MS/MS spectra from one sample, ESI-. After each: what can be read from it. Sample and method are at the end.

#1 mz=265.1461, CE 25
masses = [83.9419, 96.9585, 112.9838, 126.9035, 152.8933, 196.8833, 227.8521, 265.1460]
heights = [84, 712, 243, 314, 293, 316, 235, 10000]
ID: Reads as inorganic or metal-containing ion. Estimated probability 0.80. It comes off at 456 s.

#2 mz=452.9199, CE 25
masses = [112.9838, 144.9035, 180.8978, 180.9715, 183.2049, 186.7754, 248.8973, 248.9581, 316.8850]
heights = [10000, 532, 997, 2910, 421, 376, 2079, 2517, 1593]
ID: Reads as inorganic or metal-containing ion. Estimated probability 0.80. It comes off at 456 s.

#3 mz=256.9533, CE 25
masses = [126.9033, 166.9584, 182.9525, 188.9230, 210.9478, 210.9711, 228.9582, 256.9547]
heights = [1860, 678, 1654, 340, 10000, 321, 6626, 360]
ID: Reads as inorganic or metal-containing ion. Estimated probability 0.80. It comes off at 457 s.

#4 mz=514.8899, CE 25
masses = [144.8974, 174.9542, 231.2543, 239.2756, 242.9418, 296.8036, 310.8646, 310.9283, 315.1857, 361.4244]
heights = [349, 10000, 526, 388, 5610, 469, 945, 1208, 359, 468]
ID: Reads as inorganic or metal-containing ion. Estimated probability 0.80. It comes off at 457 s.

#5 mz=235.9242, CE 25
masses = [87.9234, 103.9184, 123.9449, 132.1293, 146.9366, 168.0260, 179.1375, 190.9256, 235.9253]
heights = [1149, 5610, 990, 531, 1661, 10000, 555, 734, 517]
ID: Reads as inorganic or metal-containing ion. Estimated probability 0.80. It comes off at 457 s.

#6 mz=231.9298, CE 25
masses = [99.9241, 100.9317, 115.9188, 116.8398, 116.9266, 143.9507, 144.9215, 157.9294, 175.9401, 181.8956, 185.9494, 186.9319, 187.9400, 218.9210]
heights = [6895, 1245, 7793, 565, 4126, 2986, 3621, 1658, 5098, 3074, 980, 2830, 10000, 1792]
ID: Reads as inorganic or metal-containing ion. Estimated probability 0.80. It comes off at 457 s.

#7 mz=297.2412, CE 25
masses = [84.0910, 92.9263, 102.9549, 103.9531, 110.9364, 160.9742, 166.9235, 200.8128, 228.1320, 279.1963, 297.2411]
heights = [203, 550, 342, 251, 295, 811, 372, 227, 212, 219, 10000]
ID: Tentative composition C18H33O3-. This scan alone may not settle the call. It comes off at 457 s.

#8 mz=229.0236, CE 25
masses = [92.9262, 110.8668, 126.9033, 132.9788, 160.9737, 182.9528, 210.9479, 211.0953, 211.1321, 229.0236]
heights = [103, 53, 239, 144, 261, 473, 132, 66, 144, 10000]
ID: Reads as inorganic or metal-containing ion. Estimated probability 0.80. It comes off at 458 s.

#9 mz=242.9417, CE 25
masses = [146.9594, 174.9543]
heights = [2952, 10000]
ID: Reads as inorganic or metal-containing ion. This scan alone may not settle the call. Estimated probability 0.78. It comes off at 458 s.

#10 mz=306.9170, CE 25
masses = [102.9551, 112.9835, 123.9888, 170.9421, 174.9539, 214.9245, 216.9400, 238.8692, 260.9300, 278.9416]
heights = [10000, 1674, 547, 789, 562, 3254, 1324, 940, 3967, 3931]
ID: Reads as inorganic or metal-containing ion. Estimated probability 0.80. The spectrum may be mixed. It comes off at 459 s.

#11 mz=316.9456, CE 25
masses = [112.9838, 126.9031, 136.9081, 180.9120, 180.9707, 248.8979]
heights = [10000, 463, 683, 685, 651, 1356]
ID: Reads as inorganic or metal-containing ion. Estimated probability 0.80. The spectrum may be mixed. It comes off at 459 s.

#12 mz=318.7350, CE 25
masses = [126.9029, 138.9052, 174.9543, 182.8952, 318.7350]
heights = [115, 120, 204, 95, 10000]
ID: Reads as inorganic or metal-containing ion. Estimated probability 0.80. It comes off at 459 s.

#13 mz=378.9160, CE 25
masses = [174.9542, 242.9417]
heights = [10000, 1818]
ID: Reads as inorganic or metal-containing ion. Estimated probability 0.80. It comes off at 459 s.

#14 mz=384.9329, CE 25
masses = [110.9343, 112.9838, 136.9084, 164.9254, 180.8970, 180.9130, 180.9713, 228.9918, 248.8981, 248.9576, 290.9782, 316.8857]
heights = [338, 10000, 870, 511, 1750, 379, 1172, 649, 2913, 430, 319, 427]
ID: Reads as inorganic or metal-containing ion. Estimated probability 0.80. It comes off at 459 s.

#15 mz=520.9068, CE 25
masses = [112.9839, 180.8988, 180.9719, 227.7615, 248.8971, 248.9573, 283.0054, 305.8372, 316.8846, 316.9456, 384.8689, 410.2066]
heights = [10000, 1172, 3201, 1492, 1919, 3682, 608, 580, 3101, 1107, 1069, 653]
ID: Reads as inorganic or metal-containing ion. Estimated probability 0.80. It comes off at 460 s.

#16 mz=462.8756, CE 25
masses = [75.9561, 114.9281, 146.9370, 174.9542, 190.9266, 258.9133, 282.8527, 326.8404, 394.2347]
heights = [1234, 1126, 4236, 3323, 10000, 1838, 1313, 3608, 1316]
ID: Reads as inorganic or metal-containing ion. Estimated probability 0.80. It comes off at 460 s.

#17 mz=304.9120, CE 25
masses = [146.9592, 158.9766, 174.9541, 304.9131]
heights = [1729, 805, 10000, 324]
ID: Reads as inorganic or metal-containing ion. This scan alone may not settle the call. Estimated probability 0.78. It comes off at 460 s.

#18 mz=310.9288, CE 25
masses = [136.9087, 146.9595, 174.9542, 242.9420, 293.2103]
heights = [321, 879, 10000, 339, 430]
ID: Reads as inorganic or metal-containing ion. Estimated probability 0.80. It comes off at 460 s.

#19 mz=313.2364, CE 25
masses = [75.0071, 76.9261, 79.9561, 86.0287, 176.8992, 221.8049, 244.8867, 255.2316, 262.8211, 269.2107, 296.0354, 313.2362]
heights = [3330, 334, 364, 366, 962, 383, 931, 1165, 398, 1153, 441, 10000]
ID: Tentative composition C18H33O4-. It comes off at 461 s.

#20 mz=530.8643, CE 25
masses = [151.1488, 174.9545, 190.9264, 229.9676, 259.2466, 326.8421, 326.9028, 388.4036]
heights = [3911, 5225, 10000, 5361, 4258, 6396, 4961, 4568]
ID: Reads as inorganic or metal-containing ion. Estimated probability 0.65. It comes off at 461 s.

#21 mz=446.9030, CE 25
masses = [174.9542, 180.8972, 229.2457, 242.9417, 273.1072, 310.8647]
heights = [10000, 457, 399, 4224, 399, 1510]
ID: Reads as inorganic or metal-containing ion. Estimated probability 0.80. It comes off at 462 s.

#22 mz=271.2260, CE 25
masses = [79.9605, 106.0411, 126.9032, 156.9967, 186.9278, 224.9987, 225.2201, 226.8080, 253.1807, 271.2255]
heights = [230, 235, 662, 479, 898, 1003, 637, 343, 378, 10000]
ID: Tentative composition C16H31O3-. It comes off at 462 s.

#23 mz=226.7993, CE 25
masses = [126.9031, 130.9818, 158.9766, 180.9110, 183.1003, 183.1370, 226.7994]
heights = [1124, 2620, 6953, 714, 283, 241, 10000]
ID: Reads as inorganic or metal-containing ion. Estimated probability 0.80. The spectrum may be mixed. It comes off at 462 s.

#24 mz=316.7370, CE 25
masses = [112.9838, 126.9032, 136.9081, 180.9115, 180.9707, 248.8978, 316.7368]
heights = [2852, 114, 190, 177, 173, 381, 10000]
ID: Reads as inorganic or metal-containing ion. Estimated probability 0.80. It comes off at 463 s.

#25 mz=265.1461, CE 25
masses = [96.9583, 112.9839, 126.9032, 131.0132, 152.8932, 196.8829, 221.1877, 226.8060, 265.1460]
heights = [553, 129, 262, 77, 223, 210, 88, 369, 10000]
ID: Reads as inorganic or metal-containing ion. Estimated probability 0.80. It comes off at 463 s.

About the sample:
Species: Mus musculus
Mass spectrometer: Thermo Q Exactive Plus Orbitrap
Study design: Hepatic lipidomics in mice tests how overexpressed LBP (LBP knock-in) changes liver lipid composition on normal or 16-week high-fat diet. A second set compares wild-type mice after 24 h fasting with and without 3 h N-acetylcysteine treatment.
Material: liver
Treatment: high-fat diet
Method: negative mode, reversed phase C18
Genotype: LBP overexpression knock-in (LBP KI/KI)
Time: 16 weeks
Data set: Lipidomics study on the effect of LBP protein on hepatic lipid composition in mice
